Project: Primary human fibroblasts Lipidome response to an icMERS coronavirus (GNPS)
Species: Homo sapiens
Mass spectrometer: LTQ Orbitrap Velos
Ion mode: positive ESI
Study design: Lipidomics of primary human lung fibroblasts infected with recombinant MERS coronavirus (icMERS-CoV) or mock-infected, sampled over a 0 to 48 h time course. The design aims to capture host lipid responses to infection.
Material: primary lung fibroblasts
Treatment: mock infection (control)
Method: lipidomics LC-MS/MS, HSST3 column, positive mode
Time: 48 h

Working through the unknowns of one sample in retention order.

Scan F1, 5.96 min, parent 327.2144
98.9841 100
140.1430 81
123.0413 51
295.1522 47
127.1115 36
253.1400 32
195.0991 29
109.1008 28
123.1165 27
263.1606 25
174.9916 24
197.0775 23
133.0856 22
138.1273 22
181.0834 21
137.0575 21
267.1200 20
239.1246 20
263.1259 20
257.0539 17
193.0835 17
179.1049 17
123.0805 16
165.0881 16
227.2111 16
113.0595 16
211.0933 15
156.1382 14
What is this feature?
Low-mass fragments fit 156.1382 C9H18NO+, 140.1430 C9H18N+, 138.1273 C9H16N+, 123.1165 C9H15+, 123.0805 C8H11O+, 113.0595 C6H9O2+, 109.1008 C8H13+.

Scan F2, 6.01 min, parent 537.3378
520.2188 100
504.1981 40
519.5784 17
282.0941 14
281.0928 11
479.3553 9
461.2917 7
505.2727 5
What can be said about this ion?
Likely siloxane background ion. A better scan would help confirm this. Confidence 0.93.

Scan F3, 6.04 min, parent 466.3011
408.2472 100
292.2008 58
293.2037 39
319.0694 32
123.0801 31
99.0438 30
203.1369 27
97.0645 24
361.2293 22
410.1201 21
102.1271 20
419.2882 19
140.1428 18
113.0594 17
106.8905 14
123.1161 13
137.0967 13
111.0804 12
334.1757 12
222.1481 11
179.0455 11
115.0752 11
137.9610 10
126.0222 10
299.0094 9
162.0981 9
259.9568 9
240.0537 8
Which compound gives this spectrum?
Low-mass fragments fit 140.1428 C9H18N+, 137.0967 C9H13O+, 123.1161 C9H15+, 115.0752 C6H11O2+, 111.0804 C7H11O+, 102.1271 C6H16N+.

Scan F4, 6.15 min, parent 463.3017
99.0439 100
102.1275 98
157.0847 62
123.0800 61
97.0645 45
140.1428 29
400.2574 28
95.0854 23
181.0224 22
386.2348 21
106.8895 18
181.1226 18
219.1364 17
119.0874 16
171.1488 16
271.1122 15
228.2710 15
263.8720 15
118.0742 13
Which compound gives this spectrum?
Low-mass fragments fit 140.1428 C9H18N+, 102.1275 C6H16N+, 99.0439 C5H7O2+, 95.0854 C7H11+.

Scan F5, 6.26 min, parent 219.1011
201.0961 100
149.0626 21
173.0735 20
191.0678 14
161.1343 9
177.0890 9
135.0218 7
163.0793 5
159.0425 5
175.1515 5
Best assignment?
Ion formula C13H15O3+; adduct and structure open. A better scan would help confirm this. Much of the strong signal is not assigned to this ion.

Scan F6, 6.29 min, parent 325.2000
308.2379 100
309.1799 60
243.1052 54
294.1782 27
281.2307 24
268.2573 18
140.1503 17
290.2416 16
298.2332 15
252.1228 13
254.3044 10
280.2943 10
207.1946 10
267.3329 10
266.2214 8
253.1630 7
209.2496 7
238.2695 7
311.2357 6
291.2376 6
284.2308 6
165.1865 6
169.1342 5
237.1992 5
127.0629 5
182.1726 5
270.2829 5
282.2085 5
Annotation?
Best ion formula, uncertain: C18H29O5+. A better scan would help confirm this. Much of the strong signal is not assigned to this ion.

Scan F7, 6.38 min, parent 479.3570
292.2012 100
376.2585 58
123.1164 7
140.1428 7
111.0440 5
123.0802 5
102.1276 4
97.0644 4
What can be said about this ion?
Low-mass fragments fit 140.1428 C9H18N+, 123.1164 C9H15+. Tentative formulas, best first: C26H47N4O4+ 0.21.

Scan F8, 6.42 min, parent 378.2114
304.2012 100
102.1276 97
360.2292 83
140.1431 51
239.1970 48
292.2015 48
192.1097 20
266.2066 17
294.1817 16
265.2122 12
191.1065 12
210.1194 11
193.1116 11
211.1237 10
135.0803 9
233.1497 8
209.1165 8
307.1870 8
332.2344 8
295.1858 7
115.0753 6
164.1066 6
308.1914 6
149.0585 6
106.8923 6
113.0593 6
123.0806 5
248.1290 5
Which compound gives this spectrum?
Low-mass fragments fit 140.1431 C9H18N+, 135.0803 C9H11O+, 123.0806 C8H11O+, 115.0753 C6H11O2+, 102.1276 C6H16N+.

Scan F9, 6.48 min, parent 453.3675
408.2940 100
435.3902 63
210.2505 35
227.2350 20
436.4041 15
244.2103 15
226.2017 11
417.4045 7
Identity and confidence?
Best ion formula, uncertain: C26H49N2O4+. A better scan would help confirm this. Much of the strong signal is not assigned to this ion.

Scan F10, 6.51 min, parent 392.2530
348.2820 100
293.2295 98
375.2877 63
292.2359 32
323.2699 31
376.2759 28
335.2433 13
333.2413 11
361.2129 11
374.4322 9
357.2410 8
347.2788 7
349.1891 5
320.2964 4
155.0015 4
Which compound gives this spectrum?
Ion formula C21H34N3O4+; adduct and structure open. A better scan would help confirm this. Much of the strong signal is not assigned to this ion.

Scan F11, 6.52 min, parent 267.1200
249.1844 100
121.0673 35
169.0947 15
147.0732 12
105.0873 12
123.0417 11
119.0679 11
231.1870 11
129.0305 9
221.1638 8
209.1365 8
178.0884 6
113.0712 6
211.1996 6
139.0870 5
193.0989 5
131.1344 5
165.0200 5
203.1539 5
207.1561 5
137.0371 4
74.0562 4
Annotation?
Best ion formula, uncertain: C14H19O5+. A better scan would help confirm this. Much of the strong signal is not assigned to this ion.

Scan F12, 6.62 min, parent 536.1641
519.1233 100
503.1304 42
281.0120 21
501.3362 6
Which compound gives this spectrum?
Likely siloxane background ion. A better scan would help confirm this. Confidence 0.93.

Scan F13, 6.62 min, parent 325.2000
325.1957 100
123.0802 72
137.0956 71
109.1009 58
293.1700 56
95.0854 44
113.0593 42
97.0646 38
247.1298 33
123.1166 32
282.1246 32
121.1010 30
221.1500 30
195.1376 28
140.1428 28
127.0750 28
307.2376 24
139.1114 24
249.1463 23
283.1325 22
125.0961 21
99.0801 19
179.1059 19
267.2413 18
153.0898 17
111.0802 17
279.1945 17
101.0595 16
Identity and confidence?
Precursor loses CH2O2 to 279.1945. Low-mass fragments fit 140.1428 C9H18N+, 125.0961 C8H13O+, 123.1166 C9H15+, 123.0802 C8H11O+, 121.1010 C9H13+, 109.1009 C8H13+, 101.0595 C5H9O2+, 97.0646 C6H9O+, 95.0854 C7H11+.

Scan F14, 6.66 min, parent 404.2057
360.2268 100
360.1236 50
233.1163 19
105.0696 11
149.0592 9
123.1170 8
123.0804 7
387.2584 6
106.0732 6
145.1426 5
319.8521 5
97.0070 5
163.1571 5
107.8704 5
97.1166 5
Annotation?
Low-mass fragments fit 123.1170 C9H15+, 123.0804 C8H11O+, 105.0696 C8H9+.

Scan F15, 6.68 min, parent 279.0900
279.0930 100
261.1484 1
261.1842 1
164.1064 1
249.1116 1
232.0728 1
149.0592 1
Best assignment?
Likely calcium adduct ion: CaC10H22NO3Cl+. Confidence 0.51.

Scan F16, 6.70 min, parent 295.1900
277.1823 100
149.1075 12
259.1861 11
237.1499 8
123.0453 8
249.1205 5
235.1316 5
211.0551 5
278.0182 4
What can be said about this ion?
Best ion formula, uncertain: C17H27O4+.

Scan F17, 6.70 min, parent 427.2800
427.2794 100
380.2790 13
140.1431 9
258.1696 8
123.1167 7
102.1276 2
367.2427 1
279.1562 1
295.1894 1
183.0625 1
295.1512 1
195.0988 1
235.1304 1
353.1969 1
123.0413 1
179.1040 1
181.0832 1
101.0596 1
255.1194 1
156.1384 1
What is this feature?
Low-mass fragments fit 140.1431 C9H18N+, 123.1167 C9H15+, 102.1276 C6H16N+.

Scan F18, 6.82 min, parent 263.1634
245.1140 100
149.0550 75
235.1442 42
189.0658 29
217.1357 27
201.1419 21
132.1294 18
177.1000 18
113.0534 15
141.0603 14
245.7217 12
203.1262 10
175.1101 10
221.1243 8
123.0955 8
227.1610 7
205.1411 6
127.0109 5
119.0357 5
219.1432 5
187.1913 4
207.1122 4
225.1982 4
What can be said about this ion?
Ion formula C16H23O3+; adduct and structure open. A better scan would help confirm this. Much of the strong signal is not assigned to this ion.

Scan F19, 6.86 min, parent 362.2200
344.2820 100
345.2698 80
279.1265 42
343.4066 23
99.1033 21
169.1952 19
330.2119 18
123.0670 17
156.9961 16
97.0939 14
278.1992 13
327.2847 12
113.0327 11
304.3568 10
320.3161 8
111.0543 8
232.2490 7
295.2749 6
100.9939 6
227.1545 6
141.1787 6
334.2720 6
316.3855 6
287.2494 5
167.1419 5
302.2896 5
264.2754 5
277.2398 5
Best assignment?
Low-mass fragments fit 169.1952 C12H25+, 111.0543 C5H7N2O+.
